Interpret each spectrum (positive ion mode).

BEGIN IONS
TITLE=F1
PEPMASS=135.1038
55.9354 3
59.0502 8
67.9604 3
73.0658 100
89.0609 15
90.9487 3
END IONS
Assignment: Neutral losses: C2H6O to 89.0609. By mass alone: 73.0658 C4H9O+, 59.0502 C3H7O+. No confident formula. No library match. Retention 3.4 min.

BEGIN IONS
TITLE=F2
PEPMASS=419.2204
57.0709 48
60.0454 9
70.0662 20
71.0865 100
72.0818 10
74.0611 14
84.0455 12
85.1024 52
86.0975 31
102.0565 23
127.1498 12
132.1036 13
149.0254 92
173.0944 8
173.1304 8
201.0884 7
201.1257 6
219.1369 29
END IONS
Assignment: Tentative composition C22H31N2O6+. Possibly formed in the source. Confidence 0.51. Retention 3.4 min.

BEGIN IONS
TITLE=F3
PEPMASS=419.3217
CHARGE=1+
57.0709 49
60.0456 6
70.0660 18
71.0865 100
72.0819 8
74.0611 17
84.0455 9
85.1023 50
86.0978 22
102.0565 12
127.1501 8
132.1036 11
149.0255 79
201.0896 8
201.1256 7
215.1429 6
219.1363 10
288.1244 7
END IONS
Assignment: By mass alone: 71.0865 C5H11+, 70.0660 C4H8N+. Possible markers: 70.0660 (proline immonium). No confident formula. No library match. Retention 3.4 min.

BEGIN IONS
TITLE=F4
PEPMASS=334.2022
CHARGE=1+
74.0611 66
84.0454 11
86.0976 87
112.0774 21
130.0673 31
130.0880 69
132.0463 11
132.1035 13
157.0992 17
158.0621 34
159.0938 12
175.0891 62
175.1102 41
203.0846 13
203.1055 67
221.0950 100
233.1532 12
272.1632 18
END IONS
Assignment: By mass alone: 84.0454 C4H6NO+, 74.0611 C3H8NO+. No confident formula. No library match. Retention 3.4 min.

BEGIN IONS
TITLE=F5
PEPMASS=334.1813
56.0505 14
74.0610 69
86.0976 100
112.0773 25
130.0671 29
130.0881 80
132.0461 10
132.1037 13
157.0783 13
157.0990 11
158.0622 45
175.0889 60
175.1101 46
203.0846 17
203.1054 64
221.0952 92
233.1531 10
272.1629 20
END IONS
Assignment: Likely formula C14H27N3O4S ([M+H]+, ion C14H28N3O4S+). This scan alone may not settle the call. Confidence 0.86. Retention 3.4 min.
Structure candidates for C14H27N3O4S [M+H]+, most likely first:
  Ala-Ile-Met, CCC(C)C(NC(=O)C(C)N)C(=O)NC(CCSC)C(=O)O 26%
  Ala-Leu-Met, CSCCC(NC(=O)C(CC(C)C)NC(=O)C(C)N)C(=O)O 7%
  something else 67%

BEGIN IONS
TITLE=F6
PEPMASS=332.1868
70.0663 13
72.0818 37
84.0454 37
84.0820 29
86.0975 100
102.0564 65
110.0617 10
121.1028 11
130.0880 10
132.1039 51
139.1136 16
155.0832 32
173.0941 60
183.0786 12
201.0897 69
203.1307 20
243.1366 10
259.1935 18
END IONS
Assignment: By mass alone: 84.0454 C4H6NO+, 72.0818 C4H10N+. Possible markers: 84.0454 (glutamate or glutamine fragment). No confident formula. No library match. Retention 3.4 min.

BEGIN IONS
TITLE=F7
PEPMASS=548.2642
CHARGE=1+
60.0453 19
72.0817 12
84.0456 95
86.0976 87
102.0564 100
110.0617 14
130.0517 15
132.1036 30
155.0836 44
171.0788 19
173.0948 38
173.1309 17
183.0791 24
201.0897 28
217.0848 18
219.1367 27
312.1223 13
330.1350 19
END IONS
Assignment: By mass alone: 72.0817 C4H10N+, 60.0453 C2H6NO+. No confident formula. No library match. Retention 3.4 min.

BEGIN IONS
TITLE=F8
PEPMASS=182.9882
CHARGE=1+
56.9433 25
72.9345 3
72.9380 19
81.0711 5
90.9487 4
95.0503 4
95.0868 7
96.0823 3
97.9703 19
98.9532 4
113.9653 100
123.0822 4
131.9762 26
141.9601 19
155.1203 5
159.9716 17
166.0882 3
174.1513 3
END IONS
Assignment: Likely inorganic or metal-containing ion. Confidence 0.80. Retention 3.4 min.

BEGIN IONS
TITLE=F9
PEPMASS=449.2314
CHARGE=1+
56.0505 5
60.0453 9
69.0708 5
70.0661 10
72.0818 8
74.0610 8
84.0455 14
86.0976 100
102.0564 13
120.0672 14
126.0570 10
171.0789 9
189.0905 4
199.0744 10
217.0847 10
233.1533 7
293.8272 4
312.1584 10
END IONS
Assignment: By mass alone: 74.0610 C3H8NO+, 70.0661 C4H8N+, 60.0453 C2H6NO+, 56.0505 C3H6N+. No confident formula. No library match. Retention 3.5 min.

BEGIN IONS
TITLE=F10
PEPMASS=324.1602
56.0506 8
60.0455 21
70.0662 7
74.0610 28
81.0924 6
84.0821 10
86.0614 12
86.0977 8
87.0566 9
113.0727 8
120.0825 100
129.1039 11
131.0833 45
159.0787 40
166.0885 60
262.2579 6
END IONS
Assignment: By mass alone: 74.0610 C3H8NO+, 70.0662 C4H8N+. No confident formula. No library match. Retention 3.5 min.

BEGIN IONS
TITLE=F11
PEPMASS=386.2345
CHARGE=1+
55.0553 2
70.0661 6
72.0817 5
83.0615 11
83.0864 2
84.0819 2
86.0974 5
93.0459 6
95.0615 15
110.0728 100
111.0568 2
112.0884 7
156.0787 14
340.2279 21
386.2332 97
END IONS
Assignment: Neutral losses: CH2O2 to 340.2279. By mass alone: 72.0817 C4H10N+, 70.0661 C4H8N+. No confident formula. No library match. Retention 3.5 min.

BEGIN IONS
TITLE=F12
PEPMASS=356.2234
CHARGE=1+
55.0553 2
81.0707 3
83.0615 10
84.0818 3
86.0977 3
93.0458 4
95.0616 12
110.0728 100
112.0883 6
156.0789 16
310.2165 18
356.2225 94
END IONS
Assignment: Neutral losses: CH2O2 to 310.2165. Tentative formulas, best first: C22H30NO3+ 0.82. Top candidate: [M+H]+ of C22H29NO3. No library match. Retention 3.5 min.

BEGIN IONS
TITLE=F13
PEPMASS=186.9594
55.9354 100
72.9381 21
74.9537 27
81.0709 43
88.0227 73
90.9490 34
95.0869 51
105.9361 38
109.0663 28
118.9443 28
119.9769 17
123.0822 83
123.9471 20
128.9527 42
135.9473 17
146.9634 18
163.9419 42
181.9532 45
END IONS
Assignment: Likely inorganic or metal-containing ion. Confidence 0.80. Retention 3.5 min.

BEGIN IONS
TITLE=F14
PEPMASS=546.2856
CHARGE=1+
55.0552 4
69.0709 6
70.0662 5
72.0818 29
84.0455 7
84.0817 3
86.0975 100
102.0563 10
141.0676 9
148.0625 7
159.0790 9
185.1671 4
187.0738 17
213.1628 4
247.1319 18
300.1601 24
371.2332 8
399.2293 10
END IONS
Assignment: By mass alone: 72.0818 C4H10N+, 69.0709 C5H9+. No confident formula. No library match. Retention 3.5 min.

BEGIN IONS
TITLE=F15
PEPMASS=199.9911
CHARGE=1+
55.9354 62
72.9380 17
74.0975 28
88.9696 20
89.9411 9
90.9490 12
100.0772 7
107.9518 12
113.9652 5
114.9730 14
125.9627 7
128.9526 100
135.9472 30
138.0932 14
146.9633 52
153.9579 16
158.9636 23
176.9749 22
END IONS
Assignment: Likely inorganic or metal-containing ion. Confidence 0.80. Retention 3.5 min.

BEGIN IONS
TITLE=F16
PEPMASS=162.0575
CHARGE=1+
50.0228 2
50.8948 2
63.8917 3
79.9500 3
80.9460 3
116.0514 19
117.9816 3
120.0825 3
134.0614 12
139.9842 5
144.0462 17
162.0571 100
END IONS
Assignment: Neutral losses: H2O to 144.0462, CO to 134.0614, CH2O2 to 116.0514. Tentative composition C6H12NO2S+. Another ion of the same compound would help confirm this. Retention 3.5 min.

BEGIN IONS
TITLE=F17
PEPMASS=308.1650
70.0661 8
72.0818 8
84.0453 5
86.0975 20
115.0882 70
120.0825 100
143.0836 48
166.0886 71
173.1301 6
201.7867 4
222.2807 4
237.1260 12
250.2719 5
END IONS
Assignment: By mass alone: 72.0818 C4H10N+, 70.0661 C4H8N+. No confident formula. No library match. Retention 3.6 min.

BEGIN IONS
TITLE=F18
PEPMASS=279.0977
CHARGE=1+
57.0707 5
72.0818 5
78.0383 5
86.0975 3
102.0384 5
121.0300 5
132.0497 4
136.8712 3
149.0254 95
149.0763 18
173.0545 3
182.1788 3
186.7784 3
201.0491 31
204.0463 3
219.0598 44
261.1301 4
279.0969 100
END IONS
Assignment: Tentative composition C13H15N2O5+. The call may need more than this one scan. Confidence 0.63. Retention 3.6 min.

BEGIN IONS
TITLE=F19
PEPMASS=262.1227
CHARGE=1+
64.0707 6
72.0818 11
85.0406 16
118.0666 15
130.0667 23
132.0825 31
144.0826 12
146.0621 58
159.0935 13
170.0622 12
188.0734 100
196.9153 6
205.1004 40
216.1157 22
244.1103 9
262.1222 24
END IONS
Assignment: Neutral losses: CH2O2 to 216.1157. By mass alone: 85.0406 C3H5N2O+. No confident formula. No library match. Retention 3.6 min.

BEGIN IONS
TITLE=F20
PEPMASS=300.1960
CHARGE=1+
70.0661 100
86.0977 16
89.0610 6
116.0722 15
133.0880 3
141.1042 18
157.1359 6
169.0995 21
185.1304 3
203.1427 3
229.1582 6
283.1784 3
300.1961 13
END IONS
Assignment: Tentative formulas, best first: C19H26NO2+ 0.53. Top candidate: [M+H]+ of C19H25NO2. Under C19H26NO2+: peaks explained: 229.1582 C16H21O+, 70.0661 C4H8N+. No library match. Retention 3.6 min.

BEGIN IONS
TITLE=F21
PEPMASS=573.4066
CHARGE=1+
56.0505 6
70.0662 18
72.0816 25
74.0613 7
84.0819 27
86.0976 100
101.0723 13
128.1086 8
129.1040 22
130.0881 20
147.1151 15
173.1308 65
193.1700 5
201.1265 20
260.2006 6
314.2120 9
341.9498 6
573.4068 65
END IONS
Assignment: By mass alone: 72.0816 C4H10N+, 56.0505 C3H6N+. No confident formula. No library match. Retention 3.6 min.

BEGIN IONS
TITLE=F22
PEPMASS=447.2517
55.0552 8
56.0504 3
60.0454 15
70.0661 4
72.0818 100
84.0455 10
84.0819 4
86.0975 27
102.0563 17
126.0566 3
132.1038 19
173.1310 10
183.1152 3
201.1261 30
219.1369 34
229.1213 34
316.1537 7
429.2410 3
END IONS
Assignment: By mass alone: 72.0818 C4H10N+, 60.0454 C2H6NO+, 55.0552 C4H7+. No confident formula. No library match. Retention 3.6 min.

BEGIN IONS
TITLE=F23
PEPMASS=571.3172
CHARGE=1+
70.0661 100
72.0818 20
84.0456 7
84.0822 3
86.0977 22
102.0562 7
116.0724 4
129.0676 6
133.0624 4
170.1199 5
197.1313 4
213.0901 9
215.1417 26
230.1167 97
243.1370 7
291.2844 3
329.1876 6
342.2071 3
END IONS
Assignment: By mass alone: 72.0818 C4H10N+, 70.0661 C4H8N+. Possible markers: 70.0661 (proline immonium). No confident formula. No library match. Retention 3.6 min.

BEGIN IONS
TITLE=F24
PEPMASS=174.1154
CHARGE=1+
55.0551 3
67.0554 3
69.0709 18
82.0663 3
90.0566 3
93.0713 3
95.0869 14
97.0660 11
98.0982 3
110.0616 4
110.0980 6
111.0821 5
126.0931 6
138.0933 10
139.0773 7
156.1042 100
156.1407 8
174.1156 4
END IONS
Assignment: Neutral losses: H2O to 156.1042. By mass alone: 69.0709 C5H9+. No confident formula. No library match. Retention 3.6 min.

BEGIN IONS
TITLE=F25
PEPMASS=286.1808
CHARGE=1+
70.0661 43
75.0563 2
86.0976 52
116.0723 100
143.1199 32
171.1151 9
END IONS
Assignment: Tentative composition C18H24NO2+. The call may need more than this one scan. Some main peaks are unassigned, so the spectrum may be mixed. Retention 3.6 min.

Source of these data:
Organism: Mus musculus
Instrument: Q Exactive
Title: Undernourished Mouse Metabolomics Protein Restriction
